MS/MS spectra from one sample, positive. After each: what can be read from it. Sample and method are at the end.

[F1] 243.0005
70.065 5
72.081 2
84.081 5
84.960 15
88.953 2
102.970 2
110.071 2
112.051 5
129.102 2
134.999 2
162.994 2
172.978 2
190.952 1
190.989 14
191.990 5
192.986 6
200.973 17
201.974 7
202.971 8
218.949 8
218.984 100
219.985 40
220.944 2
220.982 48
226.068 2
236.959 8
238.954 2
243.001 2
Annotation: Likely inorganic or metal-containing ion. Confidence 0.80. Eluted at 16 s.

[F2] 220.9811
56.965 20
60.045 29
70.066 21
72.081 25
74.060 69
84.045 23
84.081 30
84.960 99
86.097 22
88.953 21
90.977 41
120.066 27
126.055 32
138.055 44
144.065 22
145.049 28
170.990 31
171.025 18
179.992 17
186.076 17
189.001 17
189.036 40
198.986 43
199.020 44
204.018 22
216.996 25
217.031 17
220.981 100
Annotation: No confident formula. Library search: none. Eluted at 16 s.

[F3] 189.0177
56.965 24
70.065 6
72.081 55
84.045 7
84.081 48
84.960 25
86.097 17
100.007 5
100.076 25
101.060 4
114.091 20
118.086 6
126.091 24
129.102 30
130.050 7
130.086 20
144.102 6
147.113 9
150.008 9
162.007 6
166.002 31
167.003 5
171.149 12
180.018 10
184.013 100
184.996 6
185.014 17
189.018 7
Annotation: Small ions: 84.045 C4H6NO+. No confident formula. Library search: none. Eluted at 17 s.

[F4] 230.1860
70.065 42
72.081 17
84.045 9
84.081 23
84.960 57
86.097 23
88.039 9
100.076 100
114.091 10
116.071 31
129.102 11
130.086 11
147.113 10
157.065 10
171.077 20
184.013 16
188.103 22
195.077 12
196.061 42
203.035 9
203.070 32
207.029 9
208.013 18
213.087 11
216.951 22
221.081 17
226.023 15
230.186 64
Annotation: Ion formula probably C11H24N3O2+. Eluted at 18 s.

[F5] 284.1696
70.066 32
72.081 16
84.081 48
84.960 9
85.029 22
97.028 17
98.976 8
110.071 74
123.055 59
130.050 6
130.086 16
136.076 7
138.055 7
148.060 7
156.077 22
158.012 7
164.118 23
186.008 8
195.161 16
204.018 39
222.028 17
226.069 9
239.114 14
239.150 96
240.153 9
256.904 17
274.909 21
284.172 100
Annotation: Ion formula probably C12H22N5O3+. Confidence 0.53. Eluted at 19 s.
Ranked candidates for C12H21N5O3 [M+H]+: Histidinyl-Lysine, NCCCCC(NC(=O)C(N)Cc1c[nH]cn1)C(=O)O (14%); lysylhistidine, NCCCCC(N)C(=O)NC(Cc1cnc[nH]1)C(=O)O (4%); other (82%)
Fragment ions: 284.172 C12H22N5O3+ precursor; 239.150 C11H19N4O2+ (loss of CH3NO); 239.114 C10H15N4O3+ (loss of C2H7N); 195.161 C10H19N4+ (loss of C2H3NO3); 164.118 C9H14N3+; 156.077 C6H10N3O2+; 138.055 C7H8NO2+; 136.076 C8H10NO+; 130.086 C6H12NO2+; 130.050 C5H8NO3+; 123.055 C6H7N2O+; 110.071 C5H8N3+; 97.028 C5H5O2+; 85.029 C4H5O2+; 84.081 C5H10N+; 72.081 C4H10N+; 70.066 C4H8N+

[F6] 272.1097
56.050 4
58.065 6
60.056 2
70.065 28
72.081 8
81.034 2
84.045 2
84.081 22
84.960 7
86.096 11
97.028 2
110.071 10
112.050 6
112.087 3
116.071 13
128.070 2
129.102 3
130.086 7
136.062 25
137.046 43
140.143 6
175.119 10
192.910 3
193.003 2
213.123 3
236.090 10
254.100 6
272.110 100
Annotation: Ion C10H19NNaO6+, likely [M+Na]+ of C10H19NO6; structure open. Another ion of the same compound would help confirm this. Confidence 0.83. Eluted at 22 s.
Fragment ions: 272.110 C10H19NNaO6+ precursor; 254.100 C10H17NNaO5+ (loss of H2O); 130.086 C6H12NO2+; 128.070 C6H10NO2+; 116.071 C5H10NO2+; 97.028 C5H5O2+; 86.096 C5H12N+; 84.081 C5H10N+; 84.045 C4H6NO+; 81.034 C5H5O+; 72.081 C4H10N+; 70.065 C4H8N+; 58.065 C3H8N+; 56.050 C3H6N+

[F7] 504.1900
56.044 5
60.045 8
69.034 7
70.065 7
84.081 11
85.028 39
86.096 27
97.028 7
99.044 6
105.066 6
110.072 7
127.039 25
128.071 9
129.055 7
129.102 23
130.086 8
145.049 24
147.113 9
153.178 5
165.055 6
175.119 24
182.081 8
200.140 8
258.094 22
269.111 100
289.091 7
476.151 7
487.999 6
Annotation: Composition C18H34NO15+; not identified further. A better scan would help confirm this. Confidence 0.92. Eluted at 22 s.
Fragment ions: 182.081 C9H12NO3+; 165.055 C9H9O3+; 145.049 C6H9O4+; 129.055 C6H9O3+; 127.039 C6H7O3+; 99.044 C5H7O2+; 97.028 C5H5O2+; 85.028 C4H5O2+; 69.034 C4H5O+

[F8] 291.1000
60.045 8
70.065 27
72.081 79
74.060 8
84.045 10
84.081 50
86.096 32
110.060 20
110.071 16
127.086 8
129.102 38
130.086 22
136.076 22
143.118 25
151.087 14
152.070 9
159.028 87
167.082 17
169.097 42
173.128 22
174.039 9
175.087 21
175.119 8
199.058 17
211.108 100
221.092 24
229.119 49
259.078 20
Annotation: Small ions: 86.096 C5H12N+, 84.081 C5H10N+, 84.045 C4H6NO+, 74.060 C3H8NO+, 72.081 C4H10N+, 70.065 C4H8N+, 60.045 C2H6NO+. Often a marker: 86.096 (leucine or isoleucine immonium), 84.081 (lysine or pipecolate immonium), 70.065 (proline immonium); isomers are possible. Candidate ion formulas, none certain: C11H19N2O5S+ 0.20. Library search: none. Eluted at 23 s.

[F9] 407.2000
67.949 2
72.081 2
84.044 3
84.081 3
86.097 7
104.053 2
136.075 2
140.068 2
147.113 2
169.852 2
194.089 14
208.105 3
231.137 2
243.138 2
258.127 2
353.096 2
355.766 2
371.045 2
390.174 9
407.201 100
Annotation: Ion C16H28N6NaO5+, likely [M+Na]+ of C16H28N6O5; structure open. Confidence 0.88. Eluted at 29 s.
Fragment ions: 407.201 C16H28N6NaO5+ precursor; 390.174 C16H25N5NaO5+ (loss of NH3); 243.138 C14H17N3O+•; 147.113 C6H15N2O2+; 136.075 C8H10NO+; 86.097 C5H12N+; 84.081 C5H10N+; 84.044 C4H6NO+; 72.081 C4H10N+

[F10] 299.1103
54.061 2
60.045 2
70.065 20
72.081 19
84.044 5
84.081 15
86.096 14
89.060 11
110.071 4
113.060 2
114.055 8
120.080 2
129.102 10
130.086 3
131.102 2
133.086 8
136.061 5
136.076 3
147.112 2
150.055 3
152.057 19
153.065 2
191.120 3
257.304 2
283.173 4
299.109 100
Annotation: Small ions: 147.112 C6H15N2O2+, 120.080 C8H10N+, 114.055 C5H8NO2+, 113.060 C6H9O2+, 110.071 C5H8N3+, 89.060 C4H9O2+, 86.096 C5H12N+, 84.081 C5H10N+, 84.044 C4H6NO+, 72.081 C4H10N+, 70.065 C4H8N+, 60.045 C2H6NO+. Often a marker: 110.071 (histidine immonium), 89.060 (polyethylene glycol unit), 86.096 (leucine or isoleucine immonium); isomers are possible. No confident formula. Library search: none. Eluted at 32 s.

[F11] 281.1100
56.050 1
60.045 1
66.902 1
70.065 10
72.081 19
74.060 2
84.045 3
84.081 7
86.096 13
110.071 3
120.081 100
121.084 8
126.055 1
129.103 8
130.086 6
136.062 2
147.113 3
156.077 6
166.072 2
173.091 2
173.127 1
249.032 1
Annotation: Ion formula probably C11H18N2NaO5+. Another ion of the same compound would help confirm this. Confidence 0.64. Eluted at 34 s.
Fragment ions: 130.086 C6H12NO2+; 129.103 C6H13N2O+; 120.081 C8H10N+; 86.096 C5H12N+; 84.081 C5H10N+; 72.081 C4H10N+; 70.065 C4H8N+

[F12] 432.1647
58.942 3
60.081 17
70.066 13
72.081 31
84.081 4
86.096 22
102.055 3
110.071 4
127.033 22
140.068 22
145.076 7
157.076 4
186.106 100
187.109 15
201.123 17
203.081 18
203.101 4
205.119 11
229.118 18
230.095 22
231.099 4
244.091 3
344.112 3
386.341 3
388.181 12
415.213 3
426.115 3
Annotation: Small ions: 145.076 C9H9N2+, 86.096 C5H12N+, 72.081 C4H10N+, 70.066 C4H8N+, 60.081 C3H10N+. Often a marker: 86.096 (leucine or isoleucine immonium); isomers are possible. No confident formula. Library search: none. Eluted at 38 s.

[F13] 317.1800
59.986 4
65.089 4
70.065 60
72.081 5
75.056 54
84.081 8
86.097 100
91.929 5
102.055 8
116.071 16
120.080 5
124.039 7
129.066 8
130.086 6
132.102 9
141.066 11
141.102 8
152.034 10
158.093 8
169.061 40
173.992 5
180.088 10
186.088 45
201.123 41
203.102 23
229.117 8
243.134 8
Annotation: Ion C13H25N4O5+, likely [M+H]+ of C13H24N4O5; structure open. Confidence 0.87. Eluted at 42 s.
Fragment ions: 243.134 C11H19N2O4+ (loss of C2H6N2O); 229.117 C10H17N2O4+ (loss of C3H8N2O); 203.102 C8H15N2O4+; 201.123 C9H17N2O3+; 186.088 C7H12N3O3+; 180.088 C6H14NO5+; 169.061 C7H9N2O3+; 158.093 C6H12N3O2+; 152.034 C7H6NO3+; 141.102 C7H13N2O+; 141.066 C6H9N2O2+; 132.102 C6H14NO2+; 130.086 C6H12NO2+; 129.066 C5H9N2O2+; 124.039 C6H6NO2+; 120.080 C8H10N+; 116.071 C5H10NO2+; 102.055 C4H8NO2+; 86.097 C5H12N+; 84.081 C5H10N+; 75.056 C2H7N2O+; 72.081 C4H10N+; 70.065 C4H8N+

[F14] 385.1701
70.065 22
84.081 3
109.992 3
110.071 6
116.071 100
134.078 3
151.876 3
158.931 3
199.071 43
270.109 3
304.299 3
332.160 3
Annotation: Ion C16H25N4O7+, likely [M+H]+ of C16H24N4O7; structure open. Confidence 0.76. Eluted at 42 s.
Fragment ions: 199.071 C8H11N2O4+; 116.071 C5H10NO2+; 110.071 C5H8N3+; 70.065 C4H8N+

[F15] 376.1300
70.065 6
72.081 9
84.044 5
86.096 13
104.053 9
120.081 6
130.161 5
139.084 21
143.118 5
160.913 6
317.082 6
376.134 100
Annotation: Small ions: 120.081 C8H10N+, 86.096 C5H12N+, 84.044 C4H6NO+, 72.081 C4H10N+, 70.065 C4H8N+. Often a marker: 120.081 (phenylalanine immonium), 86.096 (leucine or isoleucine immonium), 84.044 (glutamate or glutamine fragment); isomers are possible. No confident formula. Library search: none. Eluted at 46 s.

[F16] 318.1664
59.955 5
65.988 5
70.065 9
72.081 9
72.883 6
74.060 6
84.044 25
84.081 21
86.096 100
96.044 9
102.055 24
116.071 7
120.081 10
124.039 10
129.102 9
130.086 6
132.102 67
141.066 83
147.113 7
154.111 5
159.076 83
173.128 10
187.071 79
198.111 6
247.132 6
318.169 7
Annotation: Tentatively Gly-Glu-Leu, CC(C)CC(NC(=O)C(CCC(=O)O)NC(=O)CN)C(=O)O or a related isomer (C13H23N3O6, [M+H]+). Confidence 0.51. Eluted at 54 s.
Ranked candidates for C13H23N3O6 [M+H]+: Gly-Glu-Leu, CC(C)CC(NC(=O)C(CCC(=O)O)NC(=O)CN)C(=O)O (33%); Gly-Glu-Ile, CCC(C)C(NC(=O)C(CCC(=O)O)NC(=O)CN)C(=O)O (9%); other (58%)
Fragment ions: 318.169 C13H24N3O6+ precursor; 187.071 C7H11N2O4+; 173.128 C8H17N2O2+; 159.076 C6H11N2O3+; 147.113 C6H15N2O2+; 141.066 C6H9N2O2+; 132.102 C6H14NO2+; 130.086 C6H12NO2+; 129.102 C6H13N2O+; 124.039 C6H6NO2+; 120.081 C8H10N+; 116.071 C5H10NO2+; 102.055 C4H8NO2+; 96.044 C5H6NO+; 86.096 C5H12N+; 84.081 C5H10N+; 84.044 C4H6NO+; 74.060 C3H8NO+; 72.081 C4H10N+; 70.065 C4H8N+

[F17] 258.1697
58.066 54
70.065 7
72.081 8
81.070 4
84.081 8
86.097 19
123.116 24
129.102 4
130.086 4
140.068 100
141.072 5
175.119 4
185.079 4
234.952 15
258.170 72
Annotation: Ion C13H24NO4+, likely [M+H]+ of C13H23NO4; structure open. Eluted at 58 s.

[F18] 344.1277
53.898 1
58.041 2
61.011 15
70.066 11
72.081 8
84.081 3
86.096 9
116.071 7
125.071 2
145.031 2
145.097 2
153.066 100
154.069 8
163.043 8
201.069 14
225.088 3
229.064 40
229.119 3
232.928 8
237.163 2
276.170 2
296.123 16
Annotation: Small ions: 116.071 C5H10NO2+, 86.096 C5H12N+, 72.081 C4H10N+, 70.066 C4H8N+. Candidate ion formulas, none certain: C14H22N3O5S+ 0.17. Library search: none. Eluted at 81 s.

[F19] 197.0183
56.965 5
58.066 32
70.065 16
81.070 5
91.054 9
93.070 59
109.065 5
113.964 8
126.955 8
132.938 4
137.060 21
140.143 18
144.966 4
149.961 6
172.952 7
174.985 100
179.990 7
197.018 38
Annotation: No confident formula. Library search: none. Eluted at 91 s.

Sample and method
Sample origin: Mus musculus
Mass spectrometer: Q Exactive
Preparation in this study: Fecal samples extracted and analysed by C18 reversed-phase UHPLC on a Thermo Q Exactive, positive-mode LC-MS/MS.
Sample: material: feces; method: C18 RP UHPLC, Q Exactive, positive mode; time: before sleep disruption; strain: C57BL/6N; medium: high-fat diet; latitude and longitude as deposited: 42.06 N, 87.67 W; treatment: control (no sleep disruption)
Project: ONR MouseStudy
MassIVE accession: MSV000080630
